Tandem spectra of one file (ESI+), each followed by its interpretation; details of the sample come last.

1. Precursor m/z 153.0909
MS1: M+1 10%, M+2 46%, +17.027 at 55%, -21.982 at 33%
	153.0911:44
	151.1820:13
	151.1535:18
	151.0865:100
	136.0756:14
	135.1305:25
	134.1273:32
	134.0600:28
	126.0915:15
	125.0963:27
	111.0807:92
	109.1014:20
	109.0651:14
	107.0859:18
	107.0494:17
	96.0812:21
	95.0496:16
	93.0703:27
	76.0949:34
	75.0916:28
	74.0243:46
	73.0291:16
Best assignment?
The ion is C9H13O2+. It comes off at 807 s. Energy setting: 30.

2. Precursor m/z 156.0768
	156.0767:39 C6H10N3O2+ (precursor)
	141.0005:35
	138.0913:3
	116.0983:14
	114.0917:29
	113.1076:15
	112.0760:3
	111.0750:7
	110.0716:100 C5H8N3+ loss of CH2O2
	109.1014:3
	105.0451:11
	98.0969:11
	97.0652:4
	96.0812:7
	95.0608:7 C5H7N2+ loss of CH3NO2
	95.0496:20
	85.0766:13 C4H9N2+ loss of C2HNO2
	72.0816:23 C4H10N+ loss of C2N2O2
	72.0451:4 C3H6NO+ loss of C3H4N2O
	70.0658:3
	58.0660:3
	53.0395:16 C4H5+
What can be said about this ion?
Likely formula C6H9N3O2 ([M+H]+, ion C6H10N3O2+). Estimated probability 0.85. It comes off at 754 s. Energy setting: 30.
Candidates for C6H9N3O2 [M+H]+, with the chance of each: histidine, NC(Cc1c[nH]cn1)C(=O)O (25%); O=C(O)C1CN=C2NCCN21 (6%); Cc1ncc(N)n1CC(=O)O (in silico) (3%); other (66%)

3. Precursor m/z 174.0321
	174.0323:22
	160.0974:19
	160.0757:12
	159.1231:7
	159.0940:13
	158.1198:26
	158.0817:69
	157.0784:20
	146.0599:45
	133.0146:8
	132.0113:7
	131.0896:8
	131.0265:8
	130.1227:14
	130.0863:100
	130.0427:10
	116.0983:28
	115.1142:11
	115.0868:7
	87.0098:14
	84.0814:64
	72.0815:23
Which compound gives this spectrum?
No confident formula. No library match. The spectrum may be mixed. It comes off at 804 s. Energy setting: 30.

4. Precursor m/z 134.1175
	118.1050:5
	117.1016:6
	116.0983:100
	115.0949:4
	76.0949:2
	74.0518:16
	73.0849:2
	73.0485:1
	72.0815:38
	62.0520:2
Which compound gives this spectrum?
Likely formula C6H15NO2 ([M+H]+, ion C6H16NO2+). Some main peaks are unassigned, so the spectrum may be mixed. The spectrum may be mixed. It comes off at 766 s. Energy setting: 30.

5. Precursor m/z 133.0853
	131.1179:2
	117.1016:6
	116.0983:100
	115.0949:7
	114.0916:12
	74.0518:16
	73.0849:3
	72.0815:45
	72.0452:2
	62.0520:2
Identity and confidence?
Low-mass fragments fit 72.0815 C4H10N+. No confident formula. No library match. The spectrum may be mixed. It comes off at 767 s. Energy setting: 30.

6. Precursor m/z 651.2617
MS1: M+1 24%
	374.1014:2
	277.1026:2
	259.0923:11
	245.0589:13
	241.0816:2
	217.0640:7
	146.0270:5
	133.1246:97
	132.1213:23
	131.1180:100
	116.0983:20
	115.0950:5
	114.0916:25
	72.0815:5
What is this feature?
Low-mass fragments fit 114.0916 C6H12NO+, 72.0815 C4H10N+. No confident formula. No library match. It comes off at 761 s. Energy setting: 30.

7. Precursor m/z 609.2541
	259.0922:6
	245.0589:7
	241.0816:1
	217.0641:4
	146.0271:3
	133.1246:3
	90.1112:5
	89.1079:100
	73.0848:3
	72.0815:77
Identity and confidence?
Low-mass fragments fit 89.1079 C4H13N2+, 72.0815 C4H10N+. No confident formula. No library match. It comes off at 761 s. Energy setting: 30.

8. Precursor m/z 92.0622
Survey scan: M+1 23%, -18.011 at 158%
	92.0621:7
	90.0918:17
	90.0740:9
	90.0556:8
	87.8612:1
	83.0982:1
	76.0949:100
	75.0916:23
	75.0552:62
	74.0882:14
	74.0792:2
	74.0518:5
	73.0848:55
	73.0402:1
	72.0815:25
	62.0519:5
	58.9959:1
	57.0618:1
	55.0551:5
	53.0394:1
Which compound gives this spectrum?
Low-mass fragments fit 55.0551 C4H7+. No confident formula. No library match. It comes off at 787 s. Energy setting: 30.

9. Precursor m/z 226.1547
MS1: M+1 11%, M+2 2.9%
	226.1546:64 C11H20N3O2+ (precursor)
	224.1278:14
	211.1074:5
	210.1318:15
	209.1282:100 C11H17N2O2+ loss of NH3
	209.0925:4
	207.1126:7
	169.0857:7
	165.0544:7
	136.9724:17
	129.1385:10 C7H17N2+ loss of C4H3NO2
	125.0710:8 C6H9N2O+
	123.0805:11 C8H11O+
	121.1014:5 C9H13+
	120.0115:11
	118.9621:11
	112.1123:7 C7H14N+
	99.0920:10 C5H11N2+
	92.0621:5
	84.0813:6 C5H10N+
	74.0066:4
	70.0658:7 C4H8N+
Identity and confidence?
Likely formula C11H19N3O2 ([M+H]+, ion C11H20N3O2+). Estimated probability 0.78. It comes off at 791 s. Energy setting: 30.

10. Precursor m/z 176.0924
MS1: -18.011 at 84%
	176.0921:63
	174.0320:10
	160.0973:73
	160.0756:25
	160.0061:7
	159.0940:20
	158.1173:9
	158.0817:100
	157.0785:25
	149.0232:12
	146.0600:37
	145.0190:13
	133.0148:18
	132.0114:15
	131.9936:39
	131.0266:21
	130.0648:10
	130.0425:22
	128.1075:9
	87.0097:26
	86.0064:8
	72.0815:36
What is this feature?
Likely formula C7H13NO4 ([M+H]+, ion C7H14NO4+). It comes off at 789 s. Energy setting: 30.

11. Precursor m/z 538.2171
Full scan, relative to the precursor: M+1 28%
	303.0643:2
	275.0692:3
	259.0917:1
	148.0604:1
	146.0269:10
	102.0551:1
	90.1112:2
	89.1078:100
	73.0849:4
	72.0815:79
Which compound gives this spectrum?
Low-mass fragments fit 89.1078 C4H13N2+, 72.0815 C4H10N+. No confident formula. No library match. It comes off at 811 s. Energy setting: 30.

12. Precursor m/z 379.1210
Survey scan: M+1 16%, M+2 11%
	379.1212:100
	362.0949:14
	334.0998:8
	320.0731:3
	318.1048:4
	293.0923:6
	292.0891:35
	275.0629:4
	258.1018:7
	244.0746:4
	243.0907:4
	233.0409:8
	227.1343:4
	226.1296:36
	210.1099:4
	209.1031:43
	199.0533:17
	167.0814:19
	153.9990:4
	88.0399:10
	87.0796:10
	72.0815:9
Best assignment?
Mass differences fit NH3 to 362.0949, CH3NO to 334.0998. Low-mass fragments fit 88.0399 C3H6NO2+, 72.0815 C4H10N+. No confident formula. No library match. It comes off at 788 s. Energy setting: 30.

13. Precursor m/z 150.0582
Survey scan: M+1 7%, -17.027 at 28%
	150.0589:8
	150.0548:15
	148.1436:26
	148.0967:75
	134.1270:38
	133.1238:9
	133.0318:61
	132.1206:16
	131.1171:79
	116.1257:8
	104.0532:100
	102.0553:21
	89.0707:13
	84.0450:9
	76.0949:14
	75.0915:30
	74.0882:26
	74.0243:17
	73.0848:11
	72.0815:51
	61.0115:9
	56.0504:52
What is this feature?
[M+H]+ of C5H11NO2S; best candidate, uncertain: Methionine, CSCCC(N)C(=O)O. It comes off at 799 s. Energy setting: 30.

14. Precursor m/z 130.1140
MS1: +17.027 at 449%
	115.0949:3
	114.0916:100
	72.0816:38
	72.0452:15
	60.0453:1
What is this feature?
No confident formula. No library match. It comes off at 754 s. Energy setting: 30.

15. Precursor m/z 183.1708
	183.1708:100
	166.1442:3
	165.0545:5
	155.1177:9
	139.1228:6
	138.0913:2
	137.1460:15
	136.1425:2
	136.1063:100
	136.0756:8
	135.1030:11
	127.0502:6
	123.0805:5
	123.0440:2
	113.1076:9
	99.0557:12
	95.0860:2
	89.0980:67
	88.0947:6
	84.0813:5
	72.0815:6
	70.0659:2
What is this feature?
Low-mass fragments fit 139.1228 C8H15N2+. No confident formula. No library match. It comes off at 820 s. Energy setting: 30.

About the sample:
Source: Mus musculus gut microbiota
MS platform: Thermo Q Exactive Orbitrap
Sample metadata: method: HILIC positive mode; material: culture medium of fecal microbiota; time: 24 h; dose: 4 g/L; treatment: 13C-inulin; matrix: Media
Study: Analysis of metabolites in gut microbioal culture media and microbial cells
